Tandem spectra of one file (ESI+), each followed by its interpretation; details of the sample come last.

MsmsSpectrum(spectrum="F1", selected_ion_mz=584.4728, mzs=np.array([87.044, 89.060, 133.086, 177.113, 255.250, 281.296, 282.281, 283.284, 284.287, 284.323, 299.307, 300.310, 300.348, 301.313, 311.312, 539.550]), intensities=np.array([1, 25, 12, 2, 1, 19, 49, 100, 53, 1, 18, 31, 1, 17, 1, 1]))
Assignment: Ion formula C30H66NO9+; adduct and structure open. A better scan would help confirm this. Some main peaks are unassigned, so the spectrum may be mixed. RT 16.6 min.

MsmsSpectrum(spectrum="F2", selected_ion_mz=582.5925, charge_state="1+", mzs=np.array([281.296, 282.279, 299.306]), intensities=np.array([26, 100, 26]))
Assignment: Tentative composition C36H76N3O2+. Confidence 0.51. RT 16.6 min.
Candidates for C36H72N2O2 [M+NH4]+, with the chance of each: N-[2-(hexadecanoylamino)ethyl]octadecanamide, CCCCCCCCCCCCCCCCCC(=O)NCCNC(=O)CCCCCCCCCCCCCCC: 43%; not listed: 57%
Fragment ions: m/z 299.306 C18H39N2O+; m/z 282.279 C18H36NO+

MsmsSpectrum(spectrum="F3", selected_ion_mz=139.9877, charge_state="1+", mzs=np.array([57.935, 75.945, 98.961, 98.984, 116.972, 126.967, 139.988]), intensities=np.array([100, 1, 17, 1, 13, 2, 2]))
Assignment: Reads as inorganic or metal-containing ion. Confidence 0.80. RT 16.6 min.

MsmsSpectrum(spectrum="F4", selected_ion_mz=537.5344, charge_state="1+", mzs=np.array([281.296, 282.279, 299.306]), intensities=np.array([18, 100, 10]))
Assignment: Likely N-[2-(hexadecanoylamino)ethyl]hexadecanamide, CCCCCCCCCCCCCCCC(=O)NCCNC(=O)CCCCCCCCCCCCCCC or a close isomer (C34H68N2O2, [M+H]+). Likely class: Fatty Acyls. Confidence 0.73. RT 16.6 min.
Candidates for C34H68N2O2 [M+H]+, with the chance of each: N-[2-(hexadecanoylamino)ethyl]hexadecanamide, CCCCCCCCCCCCCCCC(=O)NCCNC(=O)CCCCCCCCCCCCCCC: 73%; 2-hexyl-N-[2-(2-hexyldecanoylamino)ethyl]decanamide, CCCCCCCCC(CCCCCC)C(=O)NCCNC(=O)C(CCCCCC)CCCCCCCC: 4%; not listed: 23%
Fragment ions: m/z 299.306 C18H39N2O+; m/z 282.279 C18H36NO+; m/z 281.296 C18H37N2+

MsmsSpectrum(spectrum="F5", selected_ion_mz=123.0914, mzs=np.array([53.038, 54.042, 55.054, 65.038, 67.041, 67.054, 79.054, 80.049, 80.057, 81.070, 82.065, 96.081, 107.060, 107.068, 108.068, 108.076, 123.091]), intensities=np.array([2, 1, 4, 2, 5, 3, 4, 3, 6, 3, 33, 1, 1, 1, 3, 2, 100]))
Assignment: Formula candidates: C7H11N2+ 0.75. Top candidate: [M+H]+ of C7H10N2. If C7H11N2+: peaks explained: 82.065 C5H8N+, 81.070 C6H9+, 80.049 C5H6N+, 79.054 C6H7+, 67.054 C5H7+, 65.038 C5H5+, 55.054 C4H7+, 53.038 C4H5+. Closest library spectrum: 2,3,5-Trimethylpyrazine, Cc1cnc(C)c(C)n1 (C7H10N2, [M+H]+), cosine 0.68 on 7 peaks; too weak to name it. RT 16.6 min.

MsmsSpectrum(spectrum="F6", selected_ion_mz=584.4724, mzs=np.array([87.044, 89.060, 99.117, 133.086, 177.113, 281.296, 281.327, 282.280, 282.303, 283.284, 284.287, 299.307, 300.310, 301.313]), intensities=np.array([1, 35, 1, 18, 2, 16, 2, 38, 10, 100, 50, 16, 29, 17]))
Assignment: Ion formula C30H66NO9+; adduct and structure open. A better scan would help confirm this. Some main peaks are unassigned, so the spectrum may be mixed. RT 16.6 min.

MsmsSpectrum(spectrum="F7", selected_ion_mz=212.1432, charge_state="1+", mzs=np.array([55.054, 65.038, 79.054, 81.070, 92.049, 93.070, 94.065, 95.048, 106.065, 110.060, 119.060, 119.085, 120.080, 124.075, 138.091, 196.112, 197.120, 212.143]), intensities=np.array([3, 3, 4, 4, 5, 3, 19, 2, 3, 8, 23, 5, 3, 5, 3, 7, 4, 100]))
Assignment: Tentative composition C15H18N+. Confidence 0.70. RT 16.7 min.
Fragment ions: m/z 212.143 C15H18N+ (precursor); m/z 197.120 C14H15N+•; m/z 196.112 C14H14N+; m/z 120.080 C8H10N+; m/z 119.085 C9H11+; m/z 106.065 C7H8N+; m/z 94.065 C6H8N+; m/z 93.070 C7H9+; m/z 92.049 C6H6N+; m/z 81.070 C6H9+; m/z 79.054 C6H7+; m/z 65.038 C5H5+; m/z 55.054 C4H7+

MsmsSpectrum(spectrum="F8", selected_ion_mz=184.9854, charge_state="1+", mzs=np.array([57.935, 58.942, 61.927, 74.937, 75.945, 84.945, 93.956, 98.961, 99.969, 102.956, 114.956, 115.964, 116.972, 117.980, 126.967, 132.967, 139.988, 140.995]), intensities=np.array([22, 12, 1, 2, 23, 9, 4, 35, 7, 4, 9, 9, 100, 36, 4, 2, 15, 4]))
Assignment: Reads as inorganic or metal-containing ion. Confidence 0.80. RT 16.7 min.

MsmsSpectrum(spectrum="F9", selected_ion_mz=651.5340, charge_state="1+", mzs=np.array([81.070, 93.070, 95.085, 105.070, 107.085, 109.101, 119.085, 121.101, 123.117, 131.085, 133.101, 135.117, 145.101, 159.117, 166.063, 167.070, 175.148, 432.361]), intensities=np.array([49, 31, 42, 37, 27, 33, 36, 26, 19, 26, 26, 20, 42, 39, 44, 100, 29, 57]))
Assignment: Tentative composition C43H71O4+. Confidence 0.58. RT 16.7 min.
Fragment ions: m/z 432.361 C28H48O3+•; m/z 175.148 C13H19+; m/z 167.070 C9H11O3+; m/z 166.063 C9H10O3+•; m/z 159.117 C12H15+; m/z 145.101 C11H13+; m/z 135.117 C10H15+; m/z 133.101 C10H13+; m/z 131.085 C10H11+; m/z 123.117 C9H15+; m/z 121.101 C9H13+; m/z 119.085 C9H11+; m/z 109.101 C8H13+; m/z 107.085 C8H11+; m/z 105.070 C8H9+; m/z 95.085 C7H11+; m/z 93.070 C7H9+; m/z 81.070 C6H9+

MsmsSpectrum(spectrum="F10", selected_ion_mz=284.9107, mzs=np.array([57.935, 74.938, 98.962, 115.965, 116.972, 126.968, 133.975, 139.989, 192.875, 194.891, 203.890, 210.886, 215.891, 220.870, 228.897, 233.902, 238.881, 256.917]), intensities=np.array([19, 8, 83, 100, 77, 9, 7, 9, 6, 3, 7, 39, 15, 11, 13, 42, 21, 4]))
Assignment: Reads as inorganic or metal-containing ion. Confidence 0.80. RT 16.7 min.

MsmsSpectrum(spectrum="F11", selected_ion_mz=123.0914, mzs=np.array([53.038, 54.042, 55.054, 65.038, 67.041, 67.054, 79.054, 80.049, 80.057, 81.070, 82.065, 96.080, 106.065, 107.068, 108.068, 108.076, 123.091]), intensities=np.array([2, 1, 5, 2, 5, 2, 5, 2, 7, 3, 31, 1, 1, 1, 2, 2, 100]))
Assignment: Formula candidates: C7H11N2+ 0.90. Top candidate: [M+H]+ of C7H10N2. If C7H11N2+: fragment formulas: 82.065 C5H8N+, 81.070 C6H9+, 80.049 C5H6N+, 79.054 C6H7+, 67.054 C5H7+, 65.038 C5H5+, 55.054 C4H7+, 53.038 C4H5+. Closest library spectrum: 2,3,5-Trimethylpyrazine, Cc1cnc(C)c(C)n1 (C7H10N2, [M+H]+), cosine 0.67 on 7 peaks; too weak to name it. RT 16.7 min.

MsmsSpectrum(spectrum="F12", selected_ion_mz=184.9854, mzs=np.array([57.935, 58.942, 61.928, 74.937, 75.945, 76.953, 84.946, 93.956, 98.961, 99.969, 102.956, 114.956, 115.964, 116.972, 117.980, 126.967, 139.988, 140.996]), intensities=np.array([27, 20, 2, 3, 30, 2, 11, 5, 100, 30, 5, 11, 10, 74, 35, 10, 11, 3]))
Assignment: Reads as inorganic or metal-containing ion. Confidence 0.80. RT 16.7 min.

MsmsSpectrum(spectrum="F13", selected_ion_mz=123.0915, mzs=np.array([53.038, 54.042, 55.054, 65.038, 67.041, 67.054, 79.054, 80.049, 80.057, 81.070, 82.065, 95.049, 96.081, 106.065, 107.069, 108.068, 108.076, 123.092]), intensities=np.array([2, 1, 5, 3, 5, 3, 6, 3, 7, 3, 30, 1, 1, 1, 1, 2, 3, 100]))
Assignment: Formula candidates: C7H11N2+ 0.90. Top candidate: [M+H]+ of C7H10N2. If C7H11N2+: fragment formulas: 82.065 C5H8N+, 81.070 C6H9+, 80.049 C5H6N+, 79.054 C6H7+, 67.054 C5H7+, 65.038 C5H5+, 55.054 C4H7+, 53.038 C4H5+. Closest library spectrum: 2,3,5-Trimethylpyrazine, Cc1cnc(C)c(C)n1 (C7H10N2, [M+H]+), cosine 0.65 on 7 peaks; too weak to name it. RT 16.8 min.

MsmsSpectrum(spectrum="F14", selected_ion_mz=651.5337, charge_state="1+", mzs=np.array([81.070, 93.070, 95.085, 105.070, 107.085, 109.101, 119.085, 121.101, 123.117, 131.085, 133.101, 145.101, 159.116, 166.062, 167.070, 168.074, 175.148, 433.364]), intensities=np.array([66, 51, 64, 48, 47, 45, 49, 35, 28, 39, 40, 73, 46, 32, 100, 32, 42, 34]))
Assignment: Formula candidates: C43H71O4+ 0.62. If C43H71O4+: peaks explained: 175.148 C13H19+, 167.070 C9H11O3+, 159.116 C12H15+, 145.101 C11H13+, 133.101 C10H13+, 131.085 C10H11+, 123.117 C9H15+, 121.101 C9H13+, 119.085 C9H11+, 109.101 C8H13+, 107.085 C8H11+, 105.070 C8H9+, 95.085 C7H11+, 93.070 C7H9+, 81.070 C6H9+. RT 16.8 min.

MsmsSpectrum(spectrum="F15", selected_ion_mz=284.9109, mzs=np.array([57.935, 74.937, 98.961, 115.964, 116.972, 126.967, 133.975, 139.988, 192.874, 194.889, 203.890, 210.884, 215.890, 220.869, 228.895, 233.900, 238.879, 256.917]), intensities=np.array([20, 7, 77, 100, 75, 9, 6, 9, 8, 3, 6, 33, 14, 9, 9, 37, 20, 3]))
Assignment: Reads as inorganic or metal-containing ion. Confidence 0.80. RT 16.8 min.

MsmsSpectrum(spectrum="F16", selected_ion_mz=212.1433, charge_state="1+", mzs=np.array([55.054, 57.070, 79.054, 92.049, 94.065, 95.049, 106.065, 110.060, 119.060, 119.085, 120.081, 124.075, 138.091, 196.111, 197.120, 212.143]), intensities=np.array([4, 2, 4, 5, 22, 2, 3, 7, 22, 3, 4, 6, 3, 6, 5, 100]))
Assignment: Tentative composition C15H18N+. Confidence 0.70. RT 16.8 min.
Fragment ions: m/z 212.143 C15H18N+ (precursor); m/z 197.120 C14H15N+•; m/z 196.111 C14H14N+; m/z 120.081 C8H10N+; m/z 119.085 C9H11+; m/z 106.065 C7H8N+; m/z 94.065 C6H8N+; m/z 92.049 C6H6N+; m/z 79.054 C6H7+; m/z 57.070 C4H9+; m/z 55.054 C4H7+

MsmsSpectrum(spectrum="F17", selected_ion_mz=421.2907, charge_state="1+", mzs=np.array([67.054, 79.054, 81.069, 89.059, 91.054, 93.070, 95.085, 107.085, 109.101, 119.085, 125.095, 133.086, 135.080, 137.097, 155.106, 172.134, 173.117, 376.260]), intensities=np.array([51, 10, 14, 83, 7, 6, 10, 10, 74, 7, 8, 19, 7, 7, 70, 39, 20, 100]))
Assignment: By mass alone: 173.117 C9H17O3+, 172.134 C9H18NO2+, 155.106 C9H15O2+, 135.080 C9H11O+, 133.086 C6H13O3+, 119.085 C9H11+, 109.101 C8H13+, 107.085 C8H11+, 95.085 C7H11+, 93.070 C7H9+, 91.054 C7H7+, 89.059 C4H9O2+, 81.069 C6H9+, 79.054 C6H7+, 67.054 C5H7+. Often a marker: 133.086 (polyethylene glycol unit), 89.059 (polyethylene glycol unit); isomers are possible. RT 16.8 min.

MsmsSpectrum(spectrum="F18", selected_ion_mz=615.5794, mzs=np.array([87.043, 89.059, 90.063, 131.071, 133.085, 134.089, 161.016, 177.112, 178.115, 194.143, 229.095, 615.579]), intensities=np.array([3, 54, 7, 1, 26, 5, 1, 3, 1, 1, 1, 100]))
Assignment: Tentatively CCCCCCCCCCCCCCCCCC(=O)NCCNC(=O)CCCCCCCCCCCCCCCCC or a related isomer (C38H76N2O2, [M+Na]+). Likely class: Fatty Acyls. Another ion of the same compound would help confirm this. Confidence 0.69. RT 16.8 min.
Fragment ions: m/z 615.579 C38H76N2NaO2+ (precursor); m/z 87.043 C4H7O2+

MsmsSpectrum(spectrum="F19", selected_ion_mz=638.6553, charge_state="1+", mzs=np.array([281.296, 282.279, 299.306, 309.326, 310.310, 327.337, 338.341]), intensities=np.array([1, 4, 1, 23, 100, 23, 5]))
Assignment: Formula candidates: C40H84N3O2+ 0.36. RT 16.8 min.

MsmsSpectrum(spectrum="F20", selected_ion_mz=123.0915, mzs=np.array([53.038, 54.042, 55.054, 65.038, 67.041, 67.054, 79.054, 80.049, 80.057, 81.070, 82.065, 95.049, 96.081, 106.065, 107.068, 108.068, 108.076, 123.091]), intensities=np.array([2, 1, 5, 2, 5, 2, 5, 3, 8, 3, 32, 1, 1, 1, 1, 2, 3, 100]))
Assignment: Formula candidates: C7H11N2+ 0.90. Top candidate: [M+H]+ of C7H10N2. If C7H11N2+: assigned ions: 82.065 C5H8N+, 81.070 C6H9+, 80.049 C5H6N+, 79.054 C6H7+, 67.054 C5H7+, 65.038 C5H5+, 55.054 C4H7+, 53.038 C4H5+. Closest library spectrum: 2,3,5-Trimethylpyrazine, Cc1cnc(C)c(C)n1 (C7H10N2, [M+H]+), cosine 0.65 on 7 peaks; too weak to name it. RT 16.8 min.

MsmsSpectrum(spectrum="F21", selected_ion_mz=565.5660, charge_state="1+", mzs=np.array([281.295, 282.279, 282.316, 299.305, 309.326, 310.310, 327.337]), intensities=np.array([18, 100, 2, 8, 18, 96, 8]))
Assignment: Likely N-[2-(hexadecanoylamino)ethyl]octadecanamide, CCCCCCCCCCCCCCCCCC(=O)NCCNC(=O)CCCCCCCCCCCCCCC or a close isomer (C36H72N2O2, [M+H]+). Likely class: Fatty Acyls. Confidence 0.73. RT 16.9 min.
Candidates for C36H72N2O2 [M+H]+, with the chance of each: N-[2-(hexadecanoylamino)ethyl]octadecanamide, CCCCCCCCCCCCCCCCCC(=O)NCCNC(=O)CCCCCCCCCCCCCCC: 73%; not listed: 27%
Fragment ions: m/z 327.337 C20H43N2O+; m/z 310.310 C20H40NO+; m/z 309.326 C20H41N2+; m/z 299.305 C18H39N2O+; m/z 282.279 C18H36NO+; m/z 281.295 C18H37N2+

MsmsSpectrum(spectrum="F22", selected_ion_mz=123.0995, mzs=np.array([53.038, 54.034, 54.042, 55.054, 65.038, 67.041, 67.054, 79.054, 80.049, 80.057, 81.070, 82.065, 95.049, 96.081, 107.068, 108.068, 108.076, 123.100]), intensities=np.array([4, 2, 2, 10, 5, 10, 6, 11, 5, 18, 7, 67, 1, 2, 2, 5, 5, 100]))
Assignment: No confident match or formula. RT 16.9 min.

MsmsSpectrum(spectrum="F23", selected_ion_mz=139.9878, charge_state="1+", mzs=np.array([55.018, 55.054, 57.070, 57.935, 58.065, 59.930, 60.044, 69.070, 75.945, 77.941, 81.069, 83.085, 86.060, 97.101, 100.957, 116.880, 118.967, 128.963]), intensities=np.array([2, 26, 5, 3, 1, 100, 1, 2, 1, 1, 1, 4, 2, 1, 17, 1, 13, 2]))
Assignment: Reads as inorganic or metal-containing ion. A better scan would help confirm this. Confidence 0.78. RT 16.9 min.

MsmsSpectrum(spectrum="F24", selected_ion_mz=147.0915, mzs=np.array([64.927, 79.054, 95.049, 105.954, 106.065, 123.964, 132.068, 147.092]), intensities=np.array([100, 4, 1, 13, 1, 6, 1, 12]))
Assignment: Tentative composition C9H11N2+. The call may need more than this one scan. Some main peaks are unassigned, so the spectrum may be mixed. RT 16.9 min.

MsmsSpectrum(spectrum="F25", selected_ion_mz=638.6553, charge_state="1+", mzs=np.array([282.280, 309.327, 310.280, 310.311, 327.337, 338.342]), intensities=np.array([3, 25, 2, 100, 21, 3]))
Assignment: Formula candidates: C40H84N3O2+ 0.17. RT 16.9 min.

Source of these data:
Organism or sample type: Piper
Mass spectrometer: Orbitrap ID-X
Preparation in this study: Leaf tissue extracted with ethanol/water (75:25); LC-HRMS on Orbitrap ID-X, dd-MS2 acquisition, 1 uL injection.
Run details: method: LC-HRMS Orbitrap ID-X, dd-MS2, 1 uL injection; material: leaf; extract: ethanol/water 75:25
Title: Piper Plants LC-HRMS Screening
